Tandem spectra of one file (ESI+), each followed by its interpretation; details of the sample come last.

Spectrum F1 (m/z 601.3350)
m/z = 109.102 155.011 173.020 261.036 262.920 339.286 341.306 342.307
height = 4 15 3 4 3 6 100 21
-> Likely the lipid LPI 18:0 (C27H53O12P, [M+H]+). RT = 449 s.
Peak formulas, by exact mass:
- m/z 341.306 C21H41O3+
- m/z 155.011 C3H8O5P+

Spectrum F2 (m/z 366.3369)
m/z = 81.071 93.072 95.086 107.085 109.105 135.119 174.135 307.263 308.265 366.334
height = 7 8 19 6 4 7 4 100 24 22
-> Ion C23H44NO2+, likely [M]+ of C23H44NO2; structure open. RT = 455 s.
Peak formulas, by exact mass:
- m/z 366.334 C23H44NO2+ precursor
- m/z 307.263 C20H35O2+ loss of C3H9N
- m/z 107.085 C8H11+
- m/z 95.086 C7H11+
- m/z 81.071 C6H9+

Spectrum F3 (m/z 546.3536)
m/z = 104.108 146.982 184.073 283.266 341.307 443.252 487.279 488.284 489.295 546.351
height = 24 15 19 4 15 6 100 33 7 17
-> A weak lead: LPC 18:0, C26H54NO7P, [M+Na]+. RT = 461 s

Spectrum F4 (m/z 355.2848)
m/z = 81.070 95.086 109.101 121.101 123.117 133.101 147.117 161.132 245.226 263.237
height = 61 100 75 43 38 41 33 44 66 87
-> Ion C21H39O4+, likely [M+H]+ of C21H38O4; structure open. RT = 492 s.
Peak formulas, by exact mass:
- m/z 263.237 C18H31O+ loss of C3H8O3
- m/z 245.226 C18H29+
- m/z 161.132 C12H17+
- m/z 147.117 C11H15+
- m/z 133.101 C10H13+
- m/z 123.117 C9H15+
- m/z 121.101 C9H13+
- m/z 109.101 C8H13+
- m/z 95.086 C7H11+
- m/z 81.070 C6H9+

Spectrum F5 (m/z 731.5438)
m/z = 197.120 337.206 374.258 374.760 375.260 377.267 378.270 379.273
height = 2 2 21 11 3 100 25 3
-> Ion formula C42H76NaO8+; adduct and structure open. This scan alone may not settle the call. RT = 493 s.
Peak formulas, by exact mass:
- m/z 377.267 C21H38NaO4+

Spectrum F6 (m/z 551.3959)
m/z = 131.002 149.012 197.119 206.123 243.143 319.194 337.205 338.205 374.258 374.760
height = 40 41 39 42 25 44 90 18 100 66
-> Formula: undetermined. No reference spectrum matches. RT = 494 s

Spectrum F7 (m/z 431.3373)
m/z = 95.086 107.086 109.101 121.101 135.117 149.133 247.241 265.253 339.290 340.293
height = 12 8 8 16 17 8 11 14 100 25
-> Tentatively [2-(2,3-dihydroxypropoxy)-3-hydroxypropyl] octadec-9-enoate, CCCCCCCCC=CCCCCCCCC(=O)OCC(CO)OCC(O)CO or a related isomer (C24H46O6, [M+H]+). Class: Glycerolipids. RT = 497 s.
Ranked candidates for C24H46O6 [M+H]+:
- Diglyceryl monooleate, CCCCCCCCC=CCCCCCCCC(=O)OCC(O)COCC(O)CO: 18%
- [2-(2,3-dihydroxypropoxy)-3-hydroxypropyl] octadec-9-enoate, CCCCCCCCC=CCCCCCCCC(=O)OCC(CO)OCC(O)CO: 15%
- CCCCCCCCC=CCCCCCCCC(=O)OC(CO)COCC(O)CO: 10%
- none of these: 57%
Peak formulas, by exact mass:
- m/z 339.290 C21H39O3+ loss of C3H8O3
- m/z 265.253 C18H33O+
- m/z 149.133 C11H17+
- m/z 135.117 C10H15+
- m/z 121.101 C9H13+
- m/z 109.101 C8H13+
- m/z 107.086 C8H11+
- m/z 95.086 C7H11+

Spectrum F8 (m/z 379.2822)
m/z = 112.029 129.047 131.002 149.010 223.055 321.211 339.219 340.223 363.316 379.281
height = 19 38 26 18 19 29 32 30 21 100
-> Formula: undetermined. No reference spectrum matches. RT = 514 s

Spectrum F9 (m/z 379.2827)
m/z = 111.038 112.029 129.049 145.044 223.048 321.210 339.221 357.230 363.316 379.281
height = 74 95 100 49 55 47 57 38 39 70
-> Ion formula C21H40NaO4+; adduct and structure open. This ion alone may not settle the call. Much of the strong signal is not assigned to this ion. RT = 516 s

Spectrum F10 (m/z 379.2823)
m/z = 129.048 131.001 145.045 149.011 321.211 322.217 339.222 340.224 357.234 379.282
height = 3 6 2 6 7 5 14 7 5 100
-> Ion formula C21H40NaO4+; adduct and structure open. This ion alone may not settle the call. RT = 519 s

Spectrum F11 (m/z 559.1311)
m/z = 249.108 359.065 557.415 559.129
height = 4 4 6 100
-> Reads as siloxane background ion. This scan alone may not settle the call. RT = 544 s

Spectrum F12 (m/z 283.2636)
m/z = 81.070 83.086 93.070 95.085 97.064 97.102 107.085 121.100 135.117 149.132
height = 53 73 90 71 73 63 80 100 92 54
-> Ion C18H35O2+, likely [M+H]+ of C18H34O2; structure open. Class: Fatty Acyls. RT = 547 s.
Peak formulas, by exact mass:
- m/z 149.132 C11H17+
- m/z 135.117 C10H15+
- m/z 107.085 C8H11+
- m/z 97.102 C7H13+
- m/z 97.064 C6H9O+
- m/z 95.085 C7H11+
- m/z 93.070 C7H9+
- m/z 83.086 C6H11+
- m/z 81.070 C6H9+

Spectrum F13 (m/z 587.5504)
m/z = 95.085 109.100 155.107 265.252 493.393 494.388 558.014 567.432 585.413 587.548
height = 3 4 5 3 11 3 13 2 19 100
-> Ion formula C36H72N2NaO2+; adduct and structure open. This ion alone may not settle the call. RT = 566 s

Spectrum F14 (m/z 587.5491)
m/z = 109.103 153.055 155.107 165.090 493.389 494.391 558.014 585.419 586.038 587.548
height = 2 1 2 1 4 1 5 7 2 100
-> Ion formula C36H72N2NaO2+; adduct and structure open. This ion alone may not settle the call. RT = 567 s

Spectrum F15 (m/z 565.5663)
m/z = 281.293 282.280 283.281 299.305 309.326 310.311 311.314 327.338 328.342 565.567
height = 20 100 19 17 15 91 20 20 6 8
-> Tentatively N-[2-(hexadecanoylamino)ethyl]octadecanamide, CCCCCCCCCCCCCCCCCC(=O)NCCNC(=O)CCCCCCCCCCCCCCC or a related isomer (C36H72N2O2, [M+H]+). Class: Fatty Acyls. RT = 572 s.
Ranked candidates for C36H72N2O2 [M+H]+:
- N-[2-(hexadecanoylamino)ethyl]octadecanamide, CCCCCCCCCCCCCCCCCC(=O)NCCNC(=O)CCCCCCCCCCCCCCC: 49%
- none of these: 51%
Peak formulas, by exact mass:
- m/z 565.567 C36H73N2O2+ precursor
- m/z 327.338 C20H43N2O+
- m/z 310.311 C20H40NO+
- m/z 309.326 C20H41N2+
- m/z 282.280 C18H36NO+

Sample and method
Source given for the study: food metagenome
Mass spectrometer: maXis
Preparation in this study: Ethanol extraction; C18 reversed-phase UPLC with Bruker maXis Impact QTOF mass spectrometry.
Run details: extract: ethanol; method: C18 RP-UPLC, Bruker maXis Impact QTOF; material: food
Study: ONR - Human Diet - QTOF
MassIVE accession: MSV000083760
